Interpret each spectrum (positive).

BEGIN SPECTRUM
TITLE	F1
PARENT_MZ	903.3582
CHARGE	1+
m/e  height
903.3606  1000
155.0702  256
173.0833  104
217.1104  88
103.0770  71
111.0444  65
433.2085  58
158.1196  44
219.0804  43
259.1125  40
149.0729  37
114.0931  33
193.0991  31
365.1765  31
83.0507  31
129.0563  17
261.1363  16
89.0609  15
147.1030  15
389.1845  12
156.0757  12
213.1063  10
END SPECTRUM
Ion C40H64KO20+, likely [M+K]+ of C40H64O20; structure open. Another ion of the same compound would help confirm this. (p = 0.80). Elutes at 5.7 min.
Peak formulas, by exact mass: 89.0609 = C4H9O2+; 111.0444 = C6H7O2+; 147.1030 = C7H15O3+; 149.0729 = C8H14K+; 193.0991 = C10H18KO+; 259.1125 = C19H15O+; 365.1765 = C23H25O4+; 389.1845 = C18H29O9+; 433.2085 = C20H33O10+; 903.3606 = C40H64KO20+ (precursor)

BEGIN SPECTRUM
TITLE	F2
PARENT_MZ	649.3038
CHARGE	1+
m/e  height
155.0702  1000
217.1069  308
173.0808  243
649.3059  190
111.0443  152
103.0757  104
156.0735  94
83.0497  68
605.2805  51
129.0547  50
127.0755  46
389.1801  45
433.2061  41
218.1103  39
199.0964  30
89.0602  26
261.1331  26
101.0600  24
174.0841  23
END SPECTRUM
Best ion formula, uncertain: C30H49O15+. (p = 0.66). Elutes at 5.9 min.
Peak formulas, by exact mass: 83.0497 = C5H7O+; 103.0757 = C5H11O2+; 111.0443 = C6H7O2+; 127.0755 = C7H11O2+; 129.0547 = C6H9O3+; 217.1069 = C10H17O5+; 389.1801 = C18H29O9+; 433.2061 = C20H33O10+; 605.2805 = C28H45O14+ loss of C2H4O; 649.3059 = C30H49O15+ (precursor)
Structure candidates for C30H48O15 [M+H]+, most likely first: 22% O=C1CCCCC(=O)OCCOCCOC(=O)CCCCC(=O)OCCOCCOC(=O)CCCCC(=O)OCCOCCO1 (in silico); 78% none of these

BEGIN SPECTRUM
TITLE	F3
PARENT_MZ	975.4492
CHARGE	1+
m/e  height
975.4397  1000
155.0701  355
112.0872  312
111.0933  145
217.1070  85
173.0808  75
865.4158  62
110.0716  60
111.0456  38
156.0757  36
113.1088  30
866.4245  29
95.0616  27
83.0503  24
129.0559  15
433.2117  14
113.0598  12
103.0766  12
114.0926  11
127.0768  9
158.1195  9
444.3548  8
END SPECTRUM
Best ion formula, uncertain: C44H72NaO22+. Another ion of the same compound would help confirm this. (p = 0.63). Elutes at 5.5 min.
Peak formulas, by exact mass: 83.0503 = C5H7O+; 111.0456 = C6H7O2+; 129.0559 = C6H9O3+; 217.1070 = C10H17O5+; 865.4158 = C42H66NaO17+; 975.4397 = C44H72NaO22+ (precursor)

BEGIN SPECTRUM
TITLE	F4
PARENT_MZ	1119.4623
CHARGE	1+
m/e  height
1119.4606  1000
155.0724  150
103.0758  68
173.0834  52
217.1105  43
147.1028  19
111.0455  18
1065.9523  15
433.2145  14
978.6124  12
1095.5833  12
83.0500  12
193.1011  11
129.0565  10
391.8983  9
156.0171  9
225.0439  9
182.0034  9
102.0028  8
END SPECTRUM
Best ion formula, uncertain: C50H80KO25+. Another ion of the same compound would help confirm this. Elutes at 5.9 min.

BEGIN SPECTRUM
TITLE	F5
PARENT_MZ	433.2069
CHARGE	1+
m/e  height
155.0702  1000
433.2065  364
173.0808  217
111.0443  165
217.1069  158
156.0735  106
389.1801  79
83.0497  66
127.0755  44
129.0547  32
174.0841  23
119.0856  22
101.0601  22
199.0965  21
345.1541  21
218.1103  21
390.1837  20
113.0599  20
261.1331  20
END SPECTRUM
[M+H]+ of C20H32O10; best candidate, uncertain: 1,4,7,14,17,20-hexaoxacyclohexacosane-8,13,21,26-tetrone, O=C1CCCCC(=O)OCCOCCOC(=O)CCCCC(=O)OCCOCCO1. (p = 0.67). Elutes at 5.4 min.
Peak formulas, by exact mass: 83.0497 = C5H7O+; 111.0443 = C6H7O2+; 127.0755 = C7H11O2+; 217.1069 = C10H17O5+; 389.1801 = C18H29O9+ loss of C2H4O; 433.2065 = C20H33O10+ (precursor)
Structure candidates for C20H32O10 [M+H]+, most likely first: 67% 1,4,7,14,17,20-hexaoxacyclohexacosane-8,13,21,26-tetrone, O=C1CCCCC(=O)OCCOCCOC(=O)CCCCC(=O)OCCOCCO1; 33% none of these

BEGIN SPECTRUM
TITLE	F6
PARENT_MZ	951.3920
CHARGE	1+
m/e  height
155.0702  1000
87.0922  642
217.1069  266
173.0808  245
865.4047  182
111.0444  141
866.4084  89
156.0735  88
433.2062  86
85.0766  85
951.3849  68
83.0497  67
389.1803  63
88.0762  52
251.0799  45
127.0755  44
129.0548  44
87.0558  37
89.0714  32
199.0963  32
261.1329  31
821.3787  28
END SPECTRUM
By mass alone: 88.0762 C4H10NO+, 87.0922 C4H11N2+, 85.0766 C4H9N2+. No formula scored well. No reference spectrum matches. Elutes at 5.5 min.

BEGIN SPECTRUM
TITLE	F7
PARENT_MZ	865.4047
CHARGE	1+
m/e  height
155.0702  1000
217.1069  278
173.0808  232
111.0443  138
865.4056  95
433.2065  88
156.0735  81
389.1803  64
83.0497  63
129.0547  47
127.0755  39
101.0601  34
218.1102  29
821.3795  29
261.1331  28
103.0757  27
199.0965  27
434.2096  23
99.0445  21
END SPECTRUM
Best ion formula, uncertain: C40H65O20+. (p = 0.81). Elutes at 5.9 min.
Peak formulas, by exact mass: 83.0497 = C5H7O+; 111.0443 = C6H7O2+; 129.0547 = C6H9O3+; 217.1069 = C10H17O5+; 389.1803 = C18H29O9+; 433.2065 = C20H33O10+; 865.4056 = C40H65O20+ (precursor)

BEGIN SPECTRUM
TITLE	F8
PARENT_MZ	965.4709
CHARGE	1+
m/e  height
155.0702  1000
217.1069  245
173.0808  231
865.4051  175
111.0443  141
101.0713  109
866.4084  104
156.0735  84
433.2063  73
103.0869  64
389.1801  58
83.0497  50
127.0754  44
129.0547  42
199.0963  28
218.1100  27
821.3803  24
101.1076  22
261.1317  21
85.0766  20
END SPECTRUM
By mass alone: 103.0869 C4H11N2O+, 101.0713 C4H9N2O+. No formula scored well. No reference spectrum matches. Elutes at 5.5 min.

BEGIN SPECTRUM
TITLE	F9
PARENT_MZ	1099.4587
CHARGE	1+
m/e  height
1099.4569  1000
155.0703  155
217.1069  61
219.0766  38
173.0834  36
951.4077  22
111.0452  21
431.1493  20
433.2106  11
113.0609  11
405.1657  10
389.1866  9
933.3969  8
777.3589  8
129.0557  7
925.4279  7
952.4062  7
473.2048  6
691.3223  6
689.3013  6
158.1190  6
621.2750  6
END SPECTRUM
By mass alone: 113.0609 C6H9O2+, 111.0452 C6H7O2+. No formula scored well. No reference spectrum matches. Elutes at 5.6 min.

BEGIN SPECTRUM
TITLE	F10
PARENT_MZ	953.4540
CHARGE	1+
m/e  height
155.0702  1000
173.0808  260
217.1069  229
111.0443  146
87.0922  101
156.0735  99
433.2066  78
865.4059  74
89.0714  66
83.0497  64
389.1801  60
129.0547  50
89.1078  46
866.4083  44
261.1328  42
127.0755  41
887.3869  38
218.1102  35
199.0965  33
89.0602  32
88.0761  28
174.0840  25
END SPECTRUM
Best ion formula, uncertain: C44H73O22+. Another ion of the same compound would help confirm this. (p = 0.62). Elutes at 5.5 min.
Peak formulas, by exact mass: 83.0497 = C5H7O+; 111.0443 = C6H7O2+; 127.0755 = C7H11O2+; 129.0547 = C6H9O3+; 217.1069 = C10H17O5+; 261.1328 = C12H21O6+; 389.1801 = C18H29O9+; 433.2066 = C20H33O10+; 865.4059 = C40H65O20+ loss of C4H8O2

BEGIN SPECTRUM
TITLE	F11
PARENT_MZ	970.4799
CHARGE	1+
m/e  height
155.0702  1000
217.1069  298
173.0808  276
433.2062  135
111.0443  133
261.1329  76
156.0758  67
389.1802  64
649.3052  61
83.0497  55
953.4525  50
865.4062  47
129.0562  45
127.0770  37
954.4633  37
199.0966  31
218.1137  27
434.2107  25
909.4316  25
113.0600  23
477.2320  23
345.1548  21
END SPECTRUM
Best ion formula, uncertain: C44H76NO22+. (p = 0.70). Elutes at 5.5 min.
Peak formulas, by exact mass: 83.0497 = C5H7O+; 111.0443 = C6H7O2+; 129.0562 = C6H9O3+; 217.1069 = C10H17O5+; 261.1329 = C12H21O6+; 389.1802 = C18H29O9+; 433.2062 = C20H33O10+; 649.3052 = C30H49O15+; 865.4062 = C40H65O20+

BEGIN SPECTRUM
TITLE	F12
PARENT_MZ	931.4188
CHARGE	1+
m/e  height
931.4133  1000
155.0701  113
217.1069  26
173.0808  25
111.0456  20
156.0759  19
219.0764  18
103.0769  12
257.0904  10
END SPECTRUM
By mass alone: 111.0456 C6H7O2+, 103.0769 C5H11O2+. No formula scored well. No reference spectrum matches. Elutes at 5.5 min.

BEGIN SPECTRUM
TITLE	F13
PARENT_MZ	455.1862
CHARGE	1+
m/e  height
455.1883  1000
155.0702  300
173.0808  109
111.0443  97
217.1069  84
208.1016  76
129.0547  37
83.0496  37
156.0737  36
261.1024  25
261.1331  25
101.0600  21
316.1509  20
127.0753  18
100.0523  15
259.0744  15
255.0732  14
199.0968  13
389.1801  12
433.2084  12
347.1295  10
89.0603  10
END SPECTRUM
[2M+Na]+ of C10H16O5; best candidate, uncertain: Lactone G (AA-DEG), O=C1CCCCC(=O)OCCOCCO1. Another ion of the same compound would help confirm this. (p = 0.50). Elutes at 5.5 min.
Peak formulas, by exact mass: 83.0496 = C5H7O+; 101.0600 = C5H9O2+; 111.0443 = C6H7O2+; 127.0753 = C7H11O2+; 129.0547 = C6H9O3+; 199.0968 = C10H15O4+; 255.0732 = C8H15O9+; 455.1883 = C20H32NaO10+ (precursor)

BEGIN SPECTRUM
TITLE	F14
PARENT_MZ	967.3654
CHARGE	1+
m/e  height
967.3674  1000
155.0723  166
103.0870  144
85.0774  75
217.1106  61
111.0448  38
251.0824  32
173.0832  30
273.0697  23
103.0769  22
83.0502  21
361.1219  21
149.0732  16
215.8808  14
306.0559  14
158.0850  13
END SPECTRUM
By mass alone: 103.0870 C4H11N2O+, 103.0769 C5H11O2+, 85.0774 C4H9N2+, 83.0502 C5H7O+. No formula scored well. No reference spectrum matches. Elutes at 5.4 min.

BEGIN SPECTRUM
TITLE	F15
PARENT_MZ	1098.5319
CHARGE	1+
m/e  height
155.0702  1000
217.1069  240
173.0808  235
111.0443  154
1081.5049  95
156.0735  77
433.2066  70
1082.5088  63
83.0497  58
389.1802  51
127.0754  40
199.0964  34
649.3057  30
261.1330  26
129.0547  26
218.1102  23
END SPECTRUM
Ion C50H84NO25+, likely [M+NH4]+ of C50H80O25; structure open. (p = 0.75). Elutes at 5.9 min.
Peak formulas, by exact mass: 83.0497 = C5H7O+; 111.0443 = C6H7O2+; 217.1069 = C10H17O5+; 389.1802 = C18H29O9+; 433.2066 = C20H33O10+; 1081.5049 = C50H81O25+ loss of NH3; 1082.5088 = C49H80NO25+ loss of CH4

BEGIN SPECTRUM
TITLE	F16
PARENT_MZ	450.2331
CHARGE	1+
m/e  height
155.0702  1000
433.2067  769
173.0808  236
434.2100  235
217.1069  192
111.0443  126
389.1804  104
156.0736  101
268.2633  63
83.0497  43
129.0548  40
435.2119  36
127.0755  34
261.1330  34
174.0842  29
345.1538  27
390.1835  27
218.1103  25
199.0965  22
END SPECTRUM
Likely 1,4,7,14,17,20-hexaoxacyclohexacosane-8,13,21,26-tetrone, O=C1CCCCC(=O)OCCOCCOC(=O)CCCCC(=O)OCCOCCO1 (C20H32O10, [M+NH4]+). Class: Carboxylic acids and derivatives. (p = 0.74). Elutes at 5.4 min.
Peak formulas, by exact mass: 83.0497 = C5H7O+; 111.0443 = C6H7O2+; 217.1069 = C10H17O5+; 389.1804 = C18H29O9+ loss of C2H7NO; 433.2067 = C20H33O10+ loss of NH3
Structure candidates for C20H32O10 [M+NH4]+, most likely first: 74% 1,4,7,14,17,20-hexaoxacyclohexacosane-8,13,21,26-tetrone, O=C1CCCCC(=O)OCCOCCOC(=O)CCCCC(=O)OCCOCCO1; 26% none of these

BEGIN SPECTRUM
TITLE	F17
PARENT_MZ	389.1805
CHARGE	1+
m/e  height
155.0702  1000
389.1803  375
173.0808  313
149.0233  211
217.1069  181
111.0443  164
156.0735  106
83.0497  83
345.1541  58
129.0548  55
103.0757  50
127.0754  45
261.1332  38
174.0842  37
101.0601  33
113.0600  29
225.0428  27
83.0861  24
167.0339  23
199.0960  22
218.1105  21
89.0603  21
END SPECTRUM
[M+H]+ of C18H28O9; best candidate, uncertain: 1,4,7,14,17-pentaoxacyclotricosane-8,13,18,23-tetrone, O=C1CCCCC(=O)OCCOC(=O)CCCCC(=O)OCCOCCO1. (p = 0.65). Elutes at 5.9 min.
Peak formulas, by exact mass: 83.0497 = C5H7O+; 103.0757 = C5H11O2+; 111.0443 = C6H7O2+; 127.0754 = C7H11O2+; 129.0548 = C6H9O3+; 149.0233 = C8H5O3+; 217.1069 = C10H17O5+; 345.1541 = C16H25O8+ loss of C2H4O; 389.1803 = C18H29O9+ (precursor)
Structure candidates for C18H28O9 [M+H]+, most likely first: 65% 1,4,7,14,17-pentaoxacyclotricosane-8,13,18,23-tetrone, O=C1CCCCC(=O)OCCOC(=O)CCCCC(=O)OCCOCCO1; 35% none of these

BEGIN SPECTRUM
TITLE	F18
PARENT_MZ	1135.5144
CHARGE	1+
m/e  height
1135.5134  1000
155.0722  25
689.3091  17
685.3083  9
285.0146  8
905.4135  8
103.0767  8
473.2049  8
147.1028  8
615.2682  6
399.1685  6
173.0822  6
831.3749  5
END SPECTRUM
By mass alone: 147.1028 C7H15O3+, 103.0767 C5H11O2+. No formula scored well. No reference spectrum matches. Elutes at 5.7 min.

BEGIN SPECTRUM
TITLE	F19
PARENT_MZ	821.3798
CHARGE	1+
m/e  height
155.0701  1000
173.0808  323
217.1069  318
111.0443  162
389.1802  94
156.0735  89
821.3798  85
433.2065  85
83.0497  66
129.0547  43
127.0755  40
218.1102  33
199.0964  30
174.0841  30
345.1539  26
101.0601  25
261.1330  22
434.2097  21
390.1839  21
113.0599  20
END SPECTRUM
Best ion formula, uncertain: C38H61O19+. (p = 0.58). Elutes at 5.5 min.
Peak formulas, by exact mass: 83.0497 = C5H7O+; 111.0443 = C6H7O2+; 129.0547 = C6H9O3+; 217.1069 = C10H17O5+; 389.1802 = C18H29O9+; 433.2065 = C20H33O10+; 821.3798 = C38H61O19+ (precursor)
Structure candidates for C38H60O19 [M+H]+, most likely first: 18% O=C1CCCCC(=O)OCCOCCOC(=O)CCCCC(=O)OCCOC(=O)CCCCC(=O)OCCOCCOC(=O)CCCCC(=O)OCCOCCO1 (in silico); 82% none of these

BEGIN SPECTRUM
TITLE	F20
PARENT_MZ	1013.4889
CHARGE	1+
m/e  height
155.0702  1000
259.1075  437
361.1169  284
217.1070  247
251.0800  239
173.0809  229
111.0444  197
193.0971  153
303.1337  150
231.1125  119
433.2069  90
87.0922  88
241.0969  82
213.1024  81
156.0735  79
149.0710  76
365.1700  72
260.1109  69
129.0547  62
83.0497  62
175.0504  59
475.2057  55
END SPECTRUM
By mass alone: 87.0922 C4H11N2+. No formula scored well. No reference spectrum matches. Elutes at 5.4 min.

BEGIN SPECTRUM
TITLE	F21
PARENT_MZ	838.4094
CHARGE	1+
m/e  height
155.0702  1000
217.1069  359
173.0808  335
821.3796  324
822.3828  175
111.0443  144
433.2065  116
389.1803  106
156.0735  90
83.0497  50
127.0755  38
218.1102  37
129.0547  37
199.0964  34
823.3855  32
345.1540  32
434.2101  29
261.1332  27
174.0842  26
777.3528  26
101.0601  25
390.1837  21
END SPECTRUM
Ion C38H64NO19+, likely [M+NH4]+ of C38H60O19; structure open. (p = 0.89). Elutes at 5.5 min.
Peak formulas, by exact mass: 83.0497 = C5H7O+; 111.0443 = C6H7O2+; 217.1069 = C10H17O5+; 389.1803 = C18H29O9+; 433.2065 = C20H33O10+; 821.3796 = C38H61O19+ loss of NH3; 822.3828 = C37H60NO19+ loss of CH4

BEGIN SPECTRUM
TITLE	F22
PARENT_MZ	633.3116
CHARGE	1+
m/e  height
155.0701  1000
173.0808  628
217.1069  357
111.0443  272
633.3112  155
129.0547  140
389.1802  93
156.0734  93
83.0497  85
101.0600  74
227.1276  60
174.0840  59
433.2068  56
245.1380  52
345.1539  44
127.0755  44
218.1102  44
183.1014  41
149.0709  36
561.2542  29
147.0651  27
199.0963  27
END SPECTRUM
Best ion formula, uncertain: C30H49O14+. (p = 0.69). Elutes at 5.3 min.
Peak formulas, by exact mass: 83.0497 = C5H7O+; 101.0600 = C5H9O2+; 111.0443 = C6H7O2+; 127.0755 = C7H11O2+; 129.0547 = C6H9O3+; 183.1014 = C10H15O3+; 217.1069 = C10H17O5+; 227.1276 = C12H19O4+; 245.1380 = C12H21O5+; 345.1539 = C16H25O8+; 389.1802 = C18H29O9+; 433.2068 = C20H33O10+; 633.3112 = C30H49O14+ (precursor)

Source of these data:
Sample origin: Homo sapiens
MS platform: Q Exactive
Preparation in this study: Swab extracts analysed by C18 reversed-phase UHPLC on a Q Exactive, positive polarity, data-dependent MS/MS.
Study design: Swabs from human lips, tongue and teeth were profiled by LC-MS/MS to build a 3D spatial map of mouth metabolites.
Method: C18 RP-UHPLC, Q Exactive, positive mode
Material: mouth swab
Study: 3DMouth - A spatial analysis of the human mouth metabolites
